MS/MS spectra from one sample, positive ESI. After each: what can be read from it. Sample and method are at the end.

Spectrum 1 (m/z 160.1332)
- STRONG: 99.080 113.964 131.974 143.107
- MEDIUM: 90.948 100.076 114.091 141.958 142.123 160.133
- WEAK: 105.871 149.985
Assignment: Tentative composition C8H18NO2+. This ion alone may not settle the call. Much of the strong signal is not assigned to this ion. Elutes at 2.0 min.

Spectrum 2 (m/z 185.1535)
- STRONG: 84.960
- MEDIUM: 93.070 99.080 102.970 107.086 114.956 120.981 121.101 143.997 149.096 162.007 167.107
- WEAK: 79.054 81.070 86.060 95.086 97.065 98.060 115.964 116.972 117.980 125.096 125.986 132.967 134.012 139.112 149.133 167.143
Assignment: Likely formula C11H20O2 ([M+H]+, ion C11H21O2+). Much of the strong signal is not assigned to this ion. Elutes at 2.6 min.

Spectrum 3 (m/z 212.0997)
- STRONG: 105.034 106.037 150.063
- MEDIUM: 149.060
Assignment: The ion is C11H15O4+. The selected precursor is its M+1 isotope peak. Elutes at 2.7 min.

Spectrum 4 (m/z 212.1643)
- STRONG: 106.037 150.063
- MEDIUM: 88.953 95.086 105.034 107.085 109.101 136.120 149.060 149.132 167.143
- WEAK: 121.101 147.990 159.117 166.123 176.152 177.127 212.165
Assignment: Tentative composition C12H22NO2+. Much of the strong signal is not assigned to this ion. Elutes at 3.0 min.

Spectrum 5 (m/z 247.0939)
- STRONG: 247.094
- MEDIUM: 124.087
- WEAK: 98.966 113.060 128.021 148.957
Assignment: Tentative composition C12H16NaO4+. Elutes at 3.1 min.

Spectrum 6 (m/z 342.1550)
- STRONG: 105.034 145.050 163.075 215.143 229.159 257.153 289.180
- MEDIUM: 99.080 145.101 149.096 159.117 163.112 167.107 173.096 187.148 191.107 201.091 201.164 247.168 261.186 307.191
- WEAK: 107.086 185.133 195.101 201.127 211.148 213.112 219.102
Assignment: By mass alone: 163.112 C11H15O+, 149.096 C10H13O+, 145.101 C11H13+, 99.080 C6H11O+. Elutes at 4.4 min.

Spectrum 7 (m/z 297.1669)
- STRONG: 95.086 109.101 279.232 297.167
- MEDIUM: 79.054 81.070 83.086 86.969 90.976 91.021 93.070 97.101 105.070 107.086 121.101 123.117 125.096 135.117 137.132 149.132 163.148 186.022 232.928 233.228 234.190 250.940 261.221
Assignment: Tentative composition C14H26NaO5+. The call may need more than this one scan. Estimated probability 0.55. Elutes at 5.3 min.
Fragment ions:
79.054 C6H7+
81.070 C6H9+
83.086 C6H11+
86.969 NaO4+
93.070 C7H9+
95.086 C7H11+
97.101 C7H13+
105.070 C8H9+
107.086 C8H11+
109.101 C8H13+
121.101 C9H13+
123.117 C9H15+
125.096 C8H13O+
135.117 C10H15+
137.132 C10H17+
149.132 C11H17+
163.148 C12H19+
297.167 C14H26NaO5+ (precursor)

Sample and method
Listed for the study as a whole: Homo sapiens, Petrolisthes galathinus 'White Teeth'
MS platform: Q Exactive
Extract: methanol-water (1:1)
Method: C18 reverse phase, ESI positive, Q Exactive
Title: phase2 1000 teeth
MassIVE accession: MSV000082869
